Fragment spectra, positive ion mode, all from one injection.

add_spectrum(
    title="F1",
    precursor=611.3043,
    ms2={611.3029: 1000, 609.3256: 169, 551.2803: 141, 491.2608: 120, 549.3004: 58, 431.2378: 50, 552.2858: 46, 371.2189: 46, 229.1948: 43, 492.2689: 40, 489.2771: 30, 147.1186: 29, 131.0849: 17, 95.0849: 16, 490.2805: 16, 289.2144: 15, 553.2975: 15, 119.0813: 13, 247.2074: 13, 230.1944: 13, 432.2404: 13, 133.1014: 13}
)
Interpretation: Ion formula probably C29H48NaO12+. A better scan would help confirm this. Observed at 357 s.
Fragment ions: 95.0849 C7H11+ | 131.0849 C10H11+ | 133.1014 C10H13+ | 229.1948 C17H25+ | 289.2144 C19H29O2+ | 371.2189 C21H32NaO4+ | 431.2378 C23H36NaO6+ | 549.3004 C28H46NaO9+ (loss of CH2O3) | 551.2803 C27H44NaO10+ (loss of C2H4O2) | 611.3029 C29H48NaO12+ (precursor)

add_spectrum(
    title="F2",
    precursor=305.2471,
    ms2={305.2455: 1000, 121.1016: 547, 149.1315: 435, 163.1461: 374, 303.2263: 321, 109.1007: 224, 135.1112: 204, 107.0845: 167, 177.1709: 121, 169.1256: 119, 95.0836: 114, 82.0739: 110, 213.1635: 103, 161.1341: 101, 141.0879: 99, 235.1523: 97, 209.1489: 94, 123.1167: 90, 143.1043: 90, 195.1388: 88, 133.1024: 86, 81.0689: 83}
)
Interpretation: The ion is C20H33O2+. Observed at 357 s.

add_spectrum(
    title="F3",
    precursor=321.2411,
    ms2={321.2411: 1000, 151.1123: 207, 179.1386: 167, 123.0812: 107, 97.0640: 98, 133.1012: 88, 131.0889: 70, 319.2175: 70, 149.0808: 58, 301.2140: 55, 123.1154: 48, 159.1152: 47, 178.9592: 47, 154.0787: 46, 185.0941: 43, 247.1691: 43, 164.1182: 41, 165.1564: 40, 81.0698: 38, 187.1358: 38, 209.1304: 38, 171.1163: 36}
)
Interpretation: Ion formula probably C20H33O3+. Observed at 357 s.

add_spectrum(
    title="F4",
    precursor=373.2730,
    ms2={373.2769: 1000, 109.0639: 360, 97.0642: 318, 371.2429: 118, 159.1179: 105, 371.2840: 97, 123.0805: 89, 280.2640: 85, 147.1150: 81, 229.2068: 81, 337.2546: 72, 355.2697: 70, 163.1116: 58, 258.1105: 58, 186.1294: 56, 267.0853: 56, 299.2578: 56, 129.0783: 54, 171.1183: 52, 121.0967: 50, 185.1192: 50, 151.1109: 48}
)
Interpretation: By mass alone: 163.1116 C11H15O+, 123.0805 C8H11O+, 121.0967 C4H13N2O2+. No formula scored well. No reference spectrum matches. Observed at 358 s.

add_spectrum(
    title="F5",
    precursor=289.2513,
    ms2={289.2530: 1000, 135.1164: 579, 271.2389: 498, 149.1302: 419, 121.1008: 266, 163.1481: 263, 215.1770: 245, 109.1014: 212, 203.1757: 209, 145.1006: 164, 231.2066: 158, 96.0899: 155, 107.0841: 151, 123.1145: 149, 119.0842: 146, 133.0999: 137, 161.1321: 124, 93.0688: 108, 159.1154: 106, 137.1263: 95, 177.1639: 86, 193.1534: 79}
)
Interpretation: The ion is C20H33O+. A better scan would help confirm this. Observed at 358 s.

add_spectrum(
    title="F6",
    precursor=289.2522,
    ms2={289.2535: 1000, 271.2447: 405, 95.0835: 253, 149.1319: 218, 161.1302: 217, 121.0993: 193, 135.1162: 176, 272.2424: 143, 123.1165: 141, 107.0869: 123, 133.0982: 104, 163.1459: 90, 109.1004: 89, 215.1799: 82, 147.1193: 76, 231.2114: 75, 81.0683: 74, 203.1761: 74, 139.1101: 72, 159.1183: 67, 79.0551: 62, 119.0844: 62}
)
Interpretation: By mass alone: 149.1319 C11H17+, 135.1162 C10H15+, 123.1165 C9H15+, 119.0844 C9H11+, 109.1004 C8H13+. No formula scored well. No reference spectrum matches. Observed at 359 s.

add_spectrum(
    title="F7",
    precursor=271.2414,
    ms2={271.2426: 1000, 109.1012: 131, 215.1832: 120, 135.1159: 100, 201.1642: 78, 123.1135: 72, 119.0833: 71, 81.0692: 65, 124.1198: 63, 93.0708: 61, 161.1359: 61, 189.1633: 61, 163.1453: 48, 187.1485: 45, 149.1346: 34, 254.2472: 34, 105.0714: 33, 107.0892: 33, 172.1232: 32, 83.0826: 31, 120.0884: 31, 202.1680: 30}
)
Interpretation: The ion is C20H31+. Observed at 359 s.

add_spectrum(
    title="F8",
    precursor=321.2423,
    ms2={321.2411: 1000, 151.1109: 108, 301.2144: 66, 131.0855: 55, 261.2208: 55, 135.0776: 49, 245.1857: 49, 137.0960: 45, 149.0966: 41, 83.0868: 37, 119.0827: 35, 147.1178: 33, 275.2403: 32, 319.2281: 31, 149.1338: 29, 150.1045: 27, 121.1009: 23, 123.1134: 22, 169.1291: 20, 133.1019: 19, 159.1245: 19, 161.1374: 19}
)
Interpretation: The ion is C20H33O3+. Observed at 359 s.

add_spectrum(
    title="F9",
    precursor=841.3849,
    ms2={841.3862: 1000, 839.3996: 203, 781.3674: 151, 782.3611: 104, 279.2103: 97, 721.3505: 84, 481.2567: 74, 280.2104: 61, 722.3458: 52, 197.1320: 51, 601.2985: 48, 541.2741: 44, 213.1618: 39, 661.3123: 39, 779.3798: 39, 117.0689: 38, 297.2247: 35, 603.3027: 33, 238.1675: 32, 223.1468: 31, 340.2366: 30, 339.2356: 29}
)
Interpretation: Ion formula probably C41H54N8NaO10+. A better scan would help confirm this. Observed at 359 s.
Fragment ions: 117.0689 C9H9+ | 197.1320 C15H17+ | 213.1618 C16H21+ | 223.1468 C17H19+ | 279.2103 C21H27+ | 340.2366 C21H30N3O+ | 779.3798 C40H52N8NaO7+ (loss of CH2O3) | 781.3674 C41H49N8O8+ (loss of H5NaO2) | 782.3611 C40H51N6NaO9+• | 841.3862 C41H54N8NaO10+ (precursor)

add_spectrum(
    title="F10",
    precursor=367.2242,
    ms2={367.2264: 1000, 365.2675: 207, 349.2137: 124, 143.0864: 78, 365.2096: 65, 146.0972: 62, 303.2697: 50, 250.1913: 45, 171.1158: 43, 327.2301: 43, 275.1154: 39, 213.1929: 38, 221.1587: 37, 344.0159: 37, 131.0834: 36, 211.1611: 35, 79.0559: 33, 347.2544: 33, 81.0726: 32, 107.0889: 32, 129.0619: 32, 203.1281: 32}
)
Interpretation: Losses from the precursor: H2O to 349.2137. By mass alone: 171.1158 C13H15+. No formula scored well. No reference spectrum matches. Observed at 360 s.

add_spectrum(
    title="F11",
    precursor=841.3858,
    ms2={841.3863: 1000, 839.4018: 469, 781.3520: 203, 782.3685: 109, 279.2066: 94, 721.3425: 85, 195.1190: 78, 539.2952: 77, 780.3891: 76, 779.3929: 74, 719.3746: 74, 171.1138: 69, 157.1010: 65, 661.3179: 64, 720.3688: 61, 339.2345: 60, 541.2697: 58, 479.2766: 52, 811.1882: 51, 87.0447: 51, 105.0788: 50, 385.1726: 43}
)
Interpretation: Ion formula probably C41H54N8NaO10+. A better scan would help confirm this. Observed at 360 s.
Fragment ions: 157.1010 C12H13+ | 781.3520 C40H50N6NaO9+ (loss of CH4N2O) | 841.3863 C41H54N8NaO10+ (precursor)

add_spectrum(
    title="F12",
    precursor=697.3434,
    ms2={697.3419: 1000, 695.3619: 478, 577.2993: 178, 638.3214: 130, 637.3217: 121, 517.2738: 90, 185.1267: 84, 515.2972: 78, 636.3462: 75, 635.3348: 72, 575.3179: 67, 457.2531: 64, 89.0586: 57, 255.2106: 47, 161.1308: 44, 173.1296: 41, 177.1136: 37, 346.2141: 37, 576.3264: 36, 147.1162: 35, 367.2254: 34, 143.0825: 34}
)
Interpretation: Ion formula probably C33H54NaO14+. A better scan would help confirm this. Observed at 361 s.
Fragment ions: 89.0586 C4H9O2+ | 147.1162 C11H15+ | 255.2106 C19H27+ | 367.2254 C24H31O3+ | 457.2531 C25H38NaO6+ | 517.2738 C27H42NaO8+ | 577.2993 C31H45O10+ | 635.3348 C32H52NaO11+ (loss of CH2O3) | 636.3462 C32H53NaO11+• | 637.3217 C33H49O12+ (loss of H5NaO2) | 638.3214 C31H51NaO12+• | 697.3419 C33H54NaO14+ (precursor)

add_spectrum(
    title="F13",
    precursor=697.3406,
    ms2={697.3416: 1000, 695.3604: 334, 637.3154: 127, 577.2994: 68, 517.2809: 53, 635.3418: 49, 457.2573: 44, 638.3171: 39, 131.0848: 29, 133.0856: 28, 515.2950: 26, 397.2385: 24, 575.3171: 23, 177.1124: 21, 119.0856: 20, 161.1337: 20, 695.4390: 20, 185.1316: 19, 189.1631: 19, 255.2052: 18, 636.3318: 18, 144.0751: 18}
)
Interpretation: Ion formula probably C33H54NaO14+. A better scan would help confirm this. Observed at 362 s.

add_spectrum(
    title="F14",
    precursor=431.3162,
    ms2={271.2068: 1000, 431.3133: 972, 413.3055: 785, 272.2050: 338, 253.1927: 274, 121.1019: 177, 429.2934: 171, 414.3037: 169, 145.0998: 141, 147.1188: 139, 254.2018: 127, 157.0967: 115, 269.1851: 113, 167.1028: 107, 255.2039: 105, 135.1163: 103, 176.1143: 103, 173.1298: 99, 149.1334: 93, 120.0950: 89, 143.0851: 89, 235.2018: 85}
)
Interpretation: Ion formula probably C27H43O4+. Observed at 362 s.

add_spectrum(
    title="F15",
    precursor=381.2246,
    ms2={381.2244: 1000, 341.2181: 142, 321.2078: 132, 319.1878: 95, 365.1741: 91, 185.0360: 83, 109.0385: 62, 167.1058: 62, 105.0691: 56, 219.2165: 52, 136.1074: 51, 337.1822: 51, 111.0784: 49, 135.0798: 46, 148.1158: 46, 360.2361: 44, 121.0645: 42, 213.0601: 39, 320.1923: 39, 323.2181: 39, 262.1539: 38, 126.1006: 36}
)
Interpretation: Ion formula probably C19H34NaO6+. A better scan would help confirm this. Observed at 363 s.

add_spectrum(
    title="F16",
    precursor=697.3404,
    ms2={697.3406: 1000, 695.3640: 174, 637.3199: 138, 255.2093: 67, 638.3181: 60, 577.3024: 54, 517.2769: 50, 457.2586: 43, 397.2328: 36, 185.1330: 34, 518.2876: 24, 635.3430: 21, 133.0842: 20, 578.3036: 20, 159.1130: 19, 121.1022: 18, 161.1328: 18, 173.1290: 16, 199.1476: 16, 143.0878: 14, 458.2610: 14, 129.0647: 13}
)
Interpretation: Ion formula probably C33H54NaO14+. A better scan would help confirm this. Observed at 363 s.

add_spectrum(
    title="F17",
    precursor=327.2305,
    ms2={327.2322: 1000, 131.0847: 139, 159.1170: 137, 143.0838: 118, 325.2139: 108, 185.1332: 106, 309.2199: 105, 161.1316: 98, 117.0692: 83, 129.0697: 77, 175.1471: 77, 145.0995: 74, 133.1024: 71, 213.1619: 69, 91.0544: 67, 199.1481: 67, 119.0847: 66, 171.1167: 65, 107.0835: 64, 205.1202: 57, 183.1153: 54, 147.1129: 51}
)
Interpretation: The ion is C22H31O2+. Observed at 363 s.

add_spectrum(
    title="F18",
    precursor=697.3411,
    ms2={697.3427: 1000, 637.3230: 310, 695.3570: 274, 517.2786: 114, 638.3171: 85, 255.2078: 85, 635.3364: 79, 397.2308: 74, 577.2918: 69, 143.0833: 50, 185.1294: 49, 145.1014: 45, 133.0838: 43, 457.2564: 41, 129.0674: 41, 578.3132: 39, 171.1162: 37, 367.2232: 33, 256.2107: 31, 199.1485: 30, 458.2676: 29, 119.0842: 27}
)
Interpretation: Losses from the precursor: C6H12O6 to 517.2786. By mass alone: 171.1162 C13H15+, 145.1014 C11H13+. No formula scored well. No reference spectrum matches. Observed at 364 s.

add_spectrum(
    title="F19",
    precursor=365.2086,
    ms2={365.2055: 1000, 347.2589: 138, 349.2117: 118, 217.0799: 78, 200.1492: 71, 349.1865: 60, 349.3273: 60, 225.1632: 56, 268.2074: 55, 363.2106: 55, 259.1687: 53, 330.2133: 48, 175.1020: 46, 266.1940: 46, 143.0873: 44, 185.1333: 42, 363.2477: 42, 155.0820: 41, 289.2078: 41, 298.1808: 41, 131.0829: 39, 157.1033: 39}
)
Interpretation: The ion is C22H30NaO3+. This ion alone may not settle the call. Observed at 364 s.

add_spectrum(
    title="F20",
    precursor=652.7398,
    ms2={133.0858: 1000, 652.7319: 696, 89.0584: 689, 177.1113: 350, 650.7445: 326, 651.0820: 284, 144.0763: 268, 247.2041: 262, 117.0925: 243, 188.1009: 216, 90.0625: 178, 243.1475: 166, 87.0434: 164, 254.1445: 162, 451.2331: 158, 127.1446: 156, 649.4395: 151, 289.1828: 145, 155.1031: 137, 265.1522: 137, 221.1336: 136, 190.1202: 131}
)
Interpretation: By mass alone: 133.0858 C6H13O3+, 87.0434 C4H7O2+. Commonly read as 133.0858 (polyethylene glycol unit), though other structures fit. No formula scored well. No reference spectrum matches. Observed at 366 s.

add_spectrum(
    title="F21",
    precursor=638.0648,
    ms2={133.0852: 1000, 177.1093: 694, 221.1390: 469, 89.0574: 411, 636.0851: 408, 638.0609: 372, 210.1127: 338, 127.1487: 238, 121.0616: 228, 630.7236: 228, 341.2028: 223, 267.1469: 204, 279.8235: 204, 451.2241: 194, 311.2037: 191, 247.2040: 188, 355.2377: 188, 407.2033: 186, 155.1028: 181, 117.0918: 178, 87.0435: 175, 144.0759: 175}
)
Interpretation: By mass alone: 144.0759 C5H10N3O2+, 87.0435 C4H7O2+. No formula scored well. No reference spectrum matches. Observed at 366 s.

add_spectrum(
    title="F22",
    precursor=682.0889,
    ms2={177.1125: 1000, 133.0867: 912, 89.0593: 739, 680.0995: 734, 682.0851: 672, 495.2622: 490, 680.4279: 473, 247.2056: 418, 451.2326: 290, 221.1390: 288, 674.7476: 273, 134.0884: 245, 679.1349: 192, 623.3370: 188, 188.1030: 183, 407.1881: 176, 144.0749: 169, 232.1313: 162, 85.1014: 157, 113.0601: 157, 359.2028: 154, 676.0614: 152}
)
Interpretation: By mass alone: 89.0593 C4H9O2+, 85.1014 C6H13+. Commonly read as 89.0593 (polyethylene glycol unit), though other structures fit. No formula scored well. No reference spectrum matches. Observed at 367 s.

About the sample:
Organism: Homo sapiens
Instrument: maXis
Study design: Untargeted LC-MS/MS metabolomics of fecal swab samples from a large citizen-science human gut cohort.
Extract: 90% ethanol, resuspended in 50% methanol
Material: feces
Clinical group: unhealthy (not otherwise specified)
Dataset: AmericanGut3K dataset
Keywords: Fecal
